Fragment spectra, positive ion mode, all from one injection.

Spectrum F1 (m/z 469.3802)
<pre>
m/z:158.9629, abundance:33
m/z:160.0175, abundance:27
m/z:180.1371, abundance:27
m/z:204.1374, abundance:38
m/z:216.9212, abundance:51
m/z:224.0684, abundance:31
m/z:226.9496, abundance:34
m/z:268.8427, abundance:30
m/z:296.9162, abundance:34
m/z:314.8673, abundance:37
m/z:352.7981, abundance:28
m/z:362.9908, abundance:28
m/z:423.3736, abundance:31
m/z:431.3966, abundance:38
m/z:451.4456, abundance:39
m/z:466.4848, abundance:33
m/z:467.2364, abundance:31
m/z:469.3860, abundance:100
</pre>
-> Precursor loses CH2O2 to 423.3736. Eluted at 553 s.

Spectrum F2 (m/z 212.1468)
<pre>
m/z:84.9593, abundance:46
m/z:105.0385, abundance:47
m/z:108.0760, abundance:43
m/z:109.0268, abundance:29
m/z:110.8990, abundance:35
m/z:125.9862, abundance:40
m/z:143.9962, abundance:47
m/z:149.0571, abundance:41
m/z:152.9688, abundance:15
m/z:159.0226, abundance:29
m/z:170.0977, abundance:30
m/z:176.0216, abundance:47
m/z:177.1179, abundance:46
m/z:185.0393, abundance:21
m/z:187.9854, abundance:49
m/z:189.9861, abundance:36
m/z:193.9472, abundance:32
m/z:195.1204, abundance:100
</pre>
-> Precursor loses NH3 to 195.1204. Eluted at 68 s.

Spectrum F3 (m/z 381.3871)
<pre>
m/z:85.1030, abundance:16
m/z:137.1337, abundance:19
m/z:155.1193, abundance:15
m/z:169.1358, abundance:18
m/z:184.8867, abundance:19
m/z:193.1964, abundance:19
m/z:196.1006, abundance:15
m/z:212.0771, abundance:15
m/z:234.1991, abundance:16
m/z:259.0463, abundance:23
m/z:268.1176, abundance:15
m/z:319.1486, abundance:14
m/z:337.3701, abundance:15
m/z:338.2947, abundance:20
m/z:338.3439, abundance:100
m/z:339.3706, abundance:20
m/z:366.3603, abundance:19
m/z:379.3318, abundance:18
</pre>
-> Ranked ion formulas (unconfirmed): C24H49N2O+ (39% of fragment height). Low-mass fragments fit 155.1193 C8H15N2O+, 137.1337 C10H17+. Eluted at 514 s.

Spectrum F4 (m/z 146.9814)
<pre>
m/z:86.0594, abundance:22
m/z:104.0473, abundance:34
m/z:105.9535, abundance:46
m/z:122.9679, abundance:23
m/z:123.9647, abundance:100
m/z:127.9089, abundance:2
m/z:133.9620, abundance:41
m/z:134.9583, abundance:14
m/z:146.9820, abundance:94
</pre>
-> Likely inorganic or metal-containing ion. Estimated probability 0.80. Eluted at 512 s.

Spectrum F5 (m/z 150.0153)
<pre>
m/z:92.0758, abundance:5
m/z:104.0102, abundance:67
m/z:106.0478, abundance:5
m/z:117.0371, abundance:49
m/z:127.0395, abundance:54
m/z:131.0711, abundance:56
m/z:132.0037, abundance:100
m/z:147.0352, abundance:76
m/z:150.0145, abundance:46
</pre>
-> Precursor loses H2O to 132.0037, CH2O2 to 104.0102. Eluted at 62 s.

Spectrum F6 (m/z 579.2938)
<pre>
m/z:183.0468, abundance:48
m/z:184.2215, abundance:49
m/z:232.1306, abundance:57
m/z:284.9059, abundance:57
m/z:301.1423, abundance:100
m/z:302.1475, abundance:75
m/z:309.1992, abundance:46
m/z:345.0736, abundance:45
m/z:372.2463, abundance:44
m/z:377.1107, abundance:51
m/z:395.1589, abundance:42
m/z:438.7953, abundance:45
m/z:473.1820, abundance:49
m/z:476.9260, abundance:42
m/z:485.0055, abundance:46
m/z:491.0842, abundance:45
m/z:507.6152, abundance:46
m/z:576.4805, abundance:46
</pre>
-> Composition C32H44NaO8+; not identified further. This ion alone may not settle the call. Some main peaks are unassigned, so the spectrum may be mixed. Eluted at 390 s.

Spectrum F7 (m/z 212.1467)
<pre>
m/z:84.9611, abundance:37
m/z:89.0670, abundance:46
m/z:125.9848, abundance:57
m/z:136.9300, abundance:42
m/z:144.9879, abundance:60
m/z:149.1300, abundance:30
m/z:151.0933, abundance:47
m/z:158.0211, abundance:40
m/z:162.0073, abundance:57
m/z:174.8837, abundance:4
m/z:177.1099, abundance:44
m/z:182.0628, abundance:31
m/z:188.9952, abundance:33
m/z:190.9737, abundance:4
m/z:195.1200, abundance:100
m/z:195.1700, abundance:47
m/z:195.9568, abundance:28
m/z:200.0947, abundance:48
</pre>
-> Precursor loses NH3 to 195.1200, H2O + NH3 to 177.1099. Eluted at 229 s.

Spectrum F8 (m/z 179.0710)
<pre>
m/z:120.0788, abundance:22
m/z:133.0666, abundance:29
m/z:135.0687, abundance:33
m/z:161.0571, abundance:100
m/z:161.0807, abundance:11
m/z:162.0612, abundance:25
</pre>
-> Ion C10H11O3+, likely [M+H]+ of C10H10O3; structure open. Eluted at 446 s.

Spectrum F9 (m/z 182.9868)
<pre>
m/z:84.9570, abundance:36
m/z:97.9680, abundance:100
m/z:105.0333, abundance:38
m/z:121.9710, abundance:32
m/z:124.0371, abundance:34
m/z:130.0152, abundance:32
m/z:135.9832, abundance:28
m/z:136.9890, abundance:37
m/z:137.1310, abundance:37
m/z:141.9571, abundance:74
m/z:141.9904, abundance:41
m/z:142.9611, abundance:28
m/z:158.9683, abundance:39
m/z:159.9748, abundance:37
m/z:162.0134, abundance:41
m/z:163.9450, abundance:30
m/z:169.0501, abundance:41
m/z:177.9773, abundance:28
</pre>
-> Likely inorganic or metal-containing ion. This scan alone may not settle the call. Estimated probability 0.76. Eluted at 128 s.

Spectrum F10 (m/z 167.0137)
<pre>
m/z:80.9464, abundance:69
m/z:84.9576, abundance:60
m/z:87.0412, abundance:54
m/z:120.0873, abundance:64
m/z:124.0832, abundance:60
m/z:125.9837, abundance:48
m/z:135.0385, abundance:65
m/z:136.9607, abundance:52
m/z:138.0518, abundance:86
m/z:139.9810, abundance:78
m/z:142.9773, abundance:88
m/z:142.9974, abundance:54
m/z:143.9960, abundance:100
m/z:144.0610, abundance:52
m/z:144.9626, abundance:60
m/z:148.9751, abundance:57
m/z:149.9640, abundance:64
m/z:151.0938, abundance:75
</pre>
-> No annotation. Eluted at 160 s.

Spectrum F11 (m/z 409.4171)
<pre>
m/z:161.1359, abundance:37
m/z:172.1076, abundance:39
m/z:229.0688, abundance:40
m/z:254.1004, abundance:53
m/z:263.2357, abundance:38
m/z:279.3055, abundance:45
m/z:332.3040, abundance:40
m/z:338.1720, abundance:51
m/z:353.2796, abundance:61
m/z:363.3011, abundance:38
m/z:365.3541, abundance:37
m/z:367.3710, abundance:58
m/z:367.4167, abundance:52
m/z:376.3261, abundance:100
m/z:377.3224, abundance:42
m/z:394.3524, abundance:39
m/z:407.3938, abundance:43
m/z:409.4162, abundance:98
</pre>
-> Precursor loses C3H6 to 367.3710. Eluted at 448 s.

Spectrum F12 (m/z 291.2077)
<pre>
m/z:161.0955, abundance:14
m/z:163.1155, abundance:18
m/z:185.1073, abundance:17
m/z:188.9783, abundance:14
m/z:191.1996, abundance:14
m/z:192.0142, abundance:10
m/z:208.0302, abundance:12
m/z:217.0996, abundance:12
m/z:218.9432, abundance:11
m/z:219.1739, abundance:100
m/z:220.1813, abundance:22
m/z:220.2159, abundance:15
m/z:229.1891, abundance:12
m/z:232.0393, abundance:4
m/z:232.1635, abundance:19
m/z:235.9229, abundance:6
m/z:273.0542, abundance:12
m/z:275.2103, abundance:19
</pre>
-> Ranked ion formulas (unconfirmed): C17H27N2O2+ (31% of fragment height). Eluted at 347 s.

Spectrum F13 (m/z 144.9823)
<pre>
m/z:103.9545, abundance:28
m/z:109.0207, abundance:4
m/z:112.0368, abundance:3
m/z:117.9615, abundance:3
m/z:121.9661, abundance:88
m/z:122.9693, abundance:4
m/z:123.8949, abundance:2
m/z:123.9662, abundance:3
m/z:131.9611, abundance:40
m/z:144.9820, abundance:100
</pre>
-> Likely inorganic or metal-containing ion. Estimated probability 0.80. Eluted at 596 s.

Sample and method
Acquired on: maXis
Method: C18 reversed-phase, positive mode, maXis
Run type: blank
Dataset: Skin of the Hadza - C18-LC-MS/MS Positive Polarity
